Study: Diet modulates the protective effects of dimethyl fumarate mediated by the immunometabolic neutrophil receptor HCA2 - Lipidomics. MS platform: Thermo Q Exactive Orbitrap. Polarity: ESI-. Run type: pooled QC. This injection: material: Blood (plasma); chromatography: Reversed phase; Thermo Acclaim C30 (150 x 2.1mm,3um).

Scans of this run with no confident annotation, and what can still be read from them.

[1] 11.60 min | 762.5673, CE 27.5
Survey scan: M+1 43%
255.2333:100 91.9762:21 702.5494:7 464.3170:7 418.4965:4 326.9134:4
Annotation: Ion C41H81NO9P-, likely [M+HCOO]- of C40H80NO7P; structure open. Likely class: Glycerophospholipids.
Peak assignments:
702.5494 C39H77NO7P-
464.3170 C23H47NO6P-
255.2333 C16H31O2-

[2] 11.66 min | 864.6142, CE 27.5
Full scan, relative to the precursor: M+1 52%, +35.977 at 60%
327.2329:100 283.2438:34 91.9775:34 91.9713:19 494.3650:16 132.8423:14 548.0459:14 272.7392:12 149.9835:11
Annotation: A weak lead: PC O-40:6, C48H86NO7P, [M+HCOO]-.
Peak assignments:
283.2438 C21H31-

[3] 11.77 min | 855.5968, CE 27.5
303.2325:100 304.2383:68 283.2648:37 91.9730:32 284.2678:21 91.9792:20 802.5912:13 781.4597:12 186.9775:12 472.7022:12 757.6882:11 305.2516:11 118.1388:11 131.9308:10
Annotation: Composition C47H85NO10P-; not identified further. The selected precursor is its M+1 isotope peak.

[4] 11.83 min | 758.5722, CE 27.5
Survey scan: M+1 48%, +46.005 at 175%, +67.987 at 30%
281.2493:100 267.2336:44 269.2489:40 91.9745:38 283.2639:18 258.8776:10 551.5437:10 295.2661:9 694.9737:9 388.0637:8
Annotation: Ion C42H81NO8P-, likely [M-H]- of C42H82NO8P; structure open. Likely class: Glycerophospholipids.
Peak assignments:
551.5437 C36H71O3-
295.2661 C19H35O2-
283.2639 C18H35O2-
281.2493 C18H33O2-
269.2489 C17H33O2-
267.2336 C17H31O2-

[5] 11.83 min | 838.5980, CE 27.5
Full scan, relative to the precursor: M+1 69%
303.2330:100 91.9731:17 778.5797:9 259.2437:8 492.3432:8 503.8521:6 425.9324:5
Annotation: Ion C47H85NO9P-, likely [M+HCOO]- of C46H84NO7P; structure open. Likely class: Glycerophospholipids.
Peak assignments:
778.5797 C45H81NO7P-
492.3432 C25H51NO6P-
303.2330 C20H31O2-
259.2437 C19H31-

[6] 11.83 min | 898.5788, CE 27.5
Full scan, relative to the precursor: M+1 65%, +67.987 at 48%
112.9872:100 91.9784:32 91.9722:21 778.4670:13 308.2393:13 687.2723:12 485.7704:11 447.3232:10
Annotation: Ion formula probably C46H86NNaO12P-. This ion alone may not settle the call.

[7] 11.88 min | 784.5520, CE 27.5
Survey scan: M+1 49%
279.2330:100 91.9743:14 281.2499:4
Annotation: Tentatively CCCCCC=CCC=CCCCCCCCC(=O)OC(COC(=O)CCCCCCCCCCCCCCC)COP(=O)(O)OCCNC(=O)CCC or a related isomer (C43H80NO9P, [M-H]-). Likely class: Glycerophospholipids.
Peak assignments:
281.2499 C18H33O2-
279.2330 C18H31O2-
Chance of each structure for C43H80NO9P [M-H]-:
CCCCCC=CCC=CCCCCCCCC(=O)OC(COC(=O)CCCCCCCCCCCCCCC)COP(=O)(O)OCCNC(=O)CCC (0.06)
CCCCCC=CCC=CCCCCCCCC(=O)OC(COC(C)=O)COP(=O)(O)OCCNC(=O)CCCCCCCCCCCCCCCCC (0.06)
CCCCCC=CCC=CCCCCCCCC(=O)OCC(COP(=O)(O)OCCNC(=O)CCCCCCCCCCCCCCCCC)OC(C)=O (0.04)
something else (0.84)

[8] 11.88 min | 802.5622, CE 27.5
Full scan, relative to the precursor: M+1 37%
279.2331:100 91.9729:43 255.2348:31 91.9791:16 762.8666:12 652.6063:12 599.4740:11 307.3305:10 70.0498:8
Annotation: Ion C43H81NO10P-, likely [M+HCOO]- of C42H80NO8P; structure open.
Peak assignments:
279.2331 C18H31O2-
255.2348 C16H31O2-

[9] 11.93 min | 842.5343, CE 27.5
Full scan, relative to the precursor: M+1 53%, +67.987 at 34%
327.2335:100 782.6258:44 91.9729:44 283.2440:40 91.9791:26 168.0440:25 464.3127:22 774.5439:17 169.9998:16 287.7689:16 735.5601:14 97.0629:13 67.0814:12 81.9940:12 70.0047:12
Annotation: Likely the lipid PE O-40:7 (C45H78NO7P, [M-H+HCOONa]-). This ion alone may not settle the call.
Peak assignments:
735.5601 C45H76NaO6-
169.9998 C4H6NNaO3P-
97.0629 C4H10NaO-
81.9940 C3NO2-

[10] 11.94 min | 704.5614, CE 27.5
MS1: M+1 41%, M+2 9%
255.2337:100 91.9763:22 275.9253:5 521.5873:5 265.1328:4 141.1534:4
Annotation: A weak lead: PE O-34:0, C39H80NO7P, [M-H]-.
Peak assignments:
255.2337 C16H31O2-

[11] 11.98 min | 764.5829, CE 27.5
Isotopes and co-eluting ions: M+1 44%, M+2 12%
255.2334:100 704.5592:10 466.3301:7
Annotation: Ion C41H83NO9P-, likely [M+HCOO]- of C40H82NO7P; structure open. Likely class: Glycerophospholipids.
Peak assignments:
704.5592 C39H79NO7P-
466.3301 C23H49NO6P-
255.2334 C16H31O2-

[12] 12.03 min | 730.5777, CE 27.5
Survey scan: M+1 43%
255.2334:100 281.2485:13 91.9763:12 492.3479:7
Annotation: Ion C41H81NO7P-, likely [M-H]- of C41H82NO7P; structure open. Likely class: Glycerophospholipids.
Peak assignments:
492.3479 C25H51NO6P-
281.2485 C18H33O2-
255.2334 C16H31O2-

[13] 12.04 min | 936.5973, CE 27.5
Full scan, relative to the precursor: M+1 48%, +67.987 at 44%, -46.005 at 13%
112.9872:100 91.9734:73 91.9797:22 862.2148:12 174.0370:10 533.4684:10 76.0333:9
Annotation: Ion formula probably C49H88NNaO12P-. This ion alone may not settle the call.

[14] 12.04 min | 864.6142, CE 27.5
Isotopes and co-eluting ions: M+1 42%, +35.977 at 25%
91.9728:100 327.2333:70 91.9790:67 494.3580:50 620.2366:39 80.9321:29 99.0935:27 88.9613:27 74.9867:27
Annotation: Ion formula probably C49H87NO9P-. Some main peaks are unassigned, so the spectrum may be mixed.

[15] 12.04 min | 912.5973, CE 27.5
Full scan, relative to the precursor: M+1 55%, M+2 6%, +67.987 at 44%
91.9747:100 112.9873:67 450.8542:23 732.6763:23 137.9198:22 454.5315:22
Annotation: Ion formula probably C47H88NNaO12P-. This ion alone may not settle the call.

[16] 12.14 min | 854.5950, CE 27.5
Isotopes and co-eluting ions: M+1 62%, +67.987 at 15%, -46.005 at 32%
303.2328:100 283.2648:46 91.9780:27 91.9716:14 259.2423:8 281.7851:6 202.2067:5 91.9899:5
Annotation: Composition C47H85NO10P-; not identified further. Likely class: Glycerophospholipids. A better scan would help confirm this.
Peak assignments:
303.2328 C20H31O2-
283.2648 C18H35O2-
259.2423 C19H31-

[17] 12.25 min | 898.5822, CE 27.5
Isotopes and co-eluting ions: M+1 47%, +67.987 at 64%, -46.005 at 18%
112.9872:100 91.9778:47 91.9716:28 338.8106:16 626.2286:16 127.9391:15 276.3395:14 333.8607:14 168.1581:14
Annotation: Ion formula probably C46H84F3NO10P-. This ion alone may not settle the call. Some main peaks are unassigned, so the spectrum may be mixed.

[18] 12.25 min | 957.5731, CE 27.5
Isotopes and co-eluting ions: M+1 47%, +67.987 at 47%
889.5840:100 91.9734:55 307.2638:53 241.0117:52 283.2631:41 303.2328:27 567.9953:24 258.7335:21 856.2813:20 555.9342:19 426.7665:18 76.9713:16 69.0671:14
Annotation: A weak lead: PI 38:2, C47H87O13P, [M-H+HCOONa]-. This ion alone may not settle the call.
Peak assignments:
283.2631 C18H35O2-

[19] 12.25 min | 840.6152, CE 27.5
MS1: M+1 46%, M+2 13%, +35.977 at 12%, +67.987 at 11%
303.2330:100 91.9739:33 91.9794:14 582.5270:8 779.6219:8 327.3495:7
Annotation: Ion C47H87NO9P-, likely [M+HCOO]- of C46H86NO7P; structure open. Likely class: Glycerophospholipids. A better scan would help confirm this.
Peak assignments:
582.5270 C39H68NO2-
303.2330 C20H31O2-

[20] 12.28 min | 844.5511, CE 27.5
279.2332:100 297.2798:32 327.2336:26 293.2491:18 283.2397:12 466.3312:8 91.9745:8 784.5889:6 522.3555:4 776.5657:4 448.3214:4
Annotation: A weak lead: PE O-40:6, C45H80NO7P, [M-H+HCOONa]-. This ion alone may not settle the call. The spectrum may be mixed.
Peak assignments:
297.2798 C19H37O2-

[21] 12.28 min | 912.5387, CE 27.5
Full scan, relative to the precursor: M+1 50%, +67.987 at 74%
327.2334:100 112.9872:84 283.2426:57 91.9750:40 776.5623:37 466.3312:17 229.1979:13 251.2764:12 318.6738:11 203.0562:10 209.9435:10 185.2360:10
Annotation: Likely the lipid PC 42:11;O (C50H78NO9P, [M+HCOO]-).
Peak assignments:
283.2426 C21H31-
251.2764 C18H35-
229.1979 C17H25-
209.9435 C3HNO8P-
203.0562 C8H11O6-
112.9872 C4HO4-

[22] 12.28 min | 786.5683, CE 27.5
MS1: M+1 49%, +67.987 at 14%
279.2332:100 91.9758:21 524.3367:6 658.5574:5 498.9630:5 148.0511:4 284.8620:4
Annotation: A weak lead: PC O-34:3, C42H80NO7P, [M+HCOO]-. A better scan would help confirm this.
Peak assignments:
658.5574 C38H77NO5P-
524.3367 C25H51NO8P-
279.2332 C18H31O2-
